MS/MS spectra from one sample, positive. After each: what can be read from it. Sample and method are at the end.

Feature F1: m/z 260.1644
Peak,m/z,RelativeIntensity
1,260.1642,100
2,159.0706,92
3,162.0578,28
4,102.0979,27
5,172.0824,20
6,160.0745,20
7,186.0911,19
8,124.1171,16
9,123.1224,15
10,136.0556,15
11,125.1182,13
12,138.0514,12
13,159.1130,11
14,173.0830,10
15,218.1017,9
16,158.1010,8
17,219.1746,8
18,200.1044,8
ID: Ion C16H22NO2+, likely [M+H]+ of C16H21NO2; structure open. Much of the strong signal is not assigned to this ion. Observed at 291 s.

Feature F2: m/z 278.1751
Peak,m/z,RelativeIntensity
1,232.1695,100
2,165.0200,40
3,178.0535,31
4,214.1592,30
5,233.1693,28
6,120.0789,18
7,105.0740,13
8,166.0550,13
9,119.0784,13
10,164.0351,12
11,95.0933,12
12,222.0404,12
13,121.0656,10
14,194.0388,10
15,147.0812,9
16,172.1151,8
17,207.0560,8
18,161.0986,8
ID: Ion C16H24NO3+, likely [M+H]+ of C16H23NO3; structure open. Observed at 221 s.

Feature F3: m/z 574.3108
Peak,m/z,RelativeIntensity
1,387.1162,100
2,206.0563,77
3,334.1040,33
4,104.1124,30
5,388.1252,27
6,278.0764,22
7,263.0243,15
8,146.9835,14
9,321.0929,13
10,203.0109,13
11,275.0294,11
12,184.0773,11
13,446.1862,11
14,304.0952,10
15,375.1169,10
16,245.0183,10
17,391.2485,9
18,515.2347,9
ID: Tentative composition C26H50NNaO9P+. Confidence 0.82. Observed at 303 s.
Fragment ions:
- 146.9835 C2H5NaO4P+
- 184.0773 C12H10NO+
- 206.0563 C5H14NNaO4P+
- 334.1040 C11H22NNaO7P+

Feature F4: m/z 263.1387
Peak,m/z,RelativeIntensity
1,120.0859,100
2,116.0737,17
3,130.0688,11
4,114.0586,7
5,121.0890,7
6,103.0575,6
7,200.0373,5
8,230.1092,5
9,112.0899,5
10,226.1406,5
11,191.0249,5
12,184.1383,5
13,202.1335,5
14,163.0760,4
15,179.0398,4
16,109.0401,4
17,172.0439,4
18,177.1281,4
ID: Ion C14H19N2O3+, likely [M+H]+ of C14H18N2O3; structure open. Much of the strong signal is not assigned to this ion. Observed at 143 s.

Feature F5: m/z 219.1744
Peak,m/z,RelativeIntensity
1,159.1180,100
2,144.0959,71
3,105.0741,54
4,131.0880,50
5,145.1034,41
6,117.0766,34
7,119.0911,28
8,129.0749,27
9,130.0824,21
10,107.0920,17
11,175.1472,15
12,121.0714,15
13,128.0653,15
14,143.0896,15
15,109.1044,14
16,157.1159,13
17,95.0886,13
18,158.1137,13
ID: Fragments with one fitting formula: 159.1180 C12H15+. No confident formula. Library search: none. Observed at 209 s.

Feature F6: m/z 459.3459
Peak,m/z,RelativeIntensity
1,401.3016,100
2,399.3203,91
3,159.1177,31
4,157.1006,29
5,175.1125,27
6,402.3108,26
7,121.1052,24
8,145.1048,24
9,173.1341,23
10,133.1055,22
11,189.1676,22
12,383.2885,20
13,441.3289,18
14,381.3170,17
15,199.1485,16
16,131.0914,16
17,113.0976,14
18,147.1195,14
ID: Fragments with one fitting formula: 173.1341 C13H17+, 159.1177 C12H15+, 113.0976 C7H13O+. No confident formula. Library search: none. Observed at 336 s.

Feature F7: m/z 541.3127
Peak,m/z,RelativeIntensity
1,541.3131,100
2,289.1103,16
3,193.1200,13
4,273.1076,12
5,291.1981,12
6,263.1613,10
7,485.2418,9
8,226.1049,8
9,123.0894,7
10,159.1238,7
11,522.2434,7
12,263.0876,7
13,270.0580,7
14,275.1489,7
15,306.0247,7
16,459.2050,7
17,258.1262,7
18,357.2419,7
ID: Composition C30H46NaO7+; not identified further. This ion alone may not settle the call. Observed at 246 s.

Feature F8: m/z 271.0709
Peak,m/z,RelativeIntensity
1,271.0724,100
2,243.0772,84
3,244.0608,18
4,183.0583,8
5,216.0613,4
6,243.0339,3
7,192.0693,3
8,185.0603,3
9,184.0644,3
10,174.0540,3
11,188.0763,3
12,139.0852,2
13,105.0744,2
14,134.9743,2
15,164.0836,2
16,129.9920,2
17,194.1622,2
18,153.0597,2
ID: Tentative composition C14H11N2O4+. Confidence 0.65. Observed at 253 s.
Structure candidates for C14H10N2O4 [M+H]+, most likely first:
- 1,5-diamino-4,8-dihydroxyanthracene-9,10-dione, Nc1ccc(O)c2c1C(=O)c1c(O)ccc(N)c1C2=O 20%
- none of these 80%
Fragment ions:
- 243.0772 C13H11N2O3+ (loss of CO)
- 244.0608 C13H10NO4+ (loss of HCN)
- 271.0724 C14H11N2O4+ (precursor)

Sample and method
Organism or sample type: Trachymyrmex septentrionalis fungus garden with Trichoderma
Mass spectrometer: impact
Preparation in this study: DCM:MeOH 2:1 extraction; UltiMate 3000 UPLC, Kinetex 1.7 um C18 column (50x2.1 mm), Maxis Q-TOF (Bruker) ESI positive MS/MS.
Run details: extract: dichloromethane-methanol 2:1; material: fungus garden
Data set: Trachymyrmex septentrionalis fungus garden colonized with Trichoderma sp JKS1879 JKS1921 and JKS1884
